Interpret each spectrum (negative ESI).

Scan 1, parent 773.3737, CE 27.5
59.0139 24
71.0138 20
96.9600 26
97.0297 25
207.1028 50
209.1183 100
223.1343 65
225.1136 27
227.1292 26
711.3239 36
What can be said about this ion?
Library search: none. No confident formula. Fragments with one fitting formula: 97.0297 C5H5O2-, 71.0138 C3H3O2-, 59.0139 C2H3O2-.

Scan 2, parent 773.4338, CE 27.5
59.0138 7 C2H3O2-
83.0503 5 C5H7O-
209.1185 100 C12H17O3-
211.1341 12 C12H19O3-
227.1291 14 C12H19O4-
229.1444 9 C12H21O4-
235.0825 8 C9H15O7-
253.0930 19 C9H17O8-
309.2073 7 C18H29O4-
327.2178 57 C18H31O5-
Which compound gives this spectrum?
Best ion formula, uncertain: C39H65O15-.

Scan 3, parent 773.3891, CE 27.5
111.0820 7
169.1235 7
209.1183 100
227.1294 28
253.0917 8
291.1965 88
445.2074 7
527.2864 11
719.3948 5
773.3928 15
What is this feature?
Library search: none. No confident formula. Fragments with one fitting formula: 169.1235 C10H17O2-, 111.0820 C7H11O-.

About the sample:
Study organism: Stachyurus yunnanensis
MS platform: Q Exactive
Study: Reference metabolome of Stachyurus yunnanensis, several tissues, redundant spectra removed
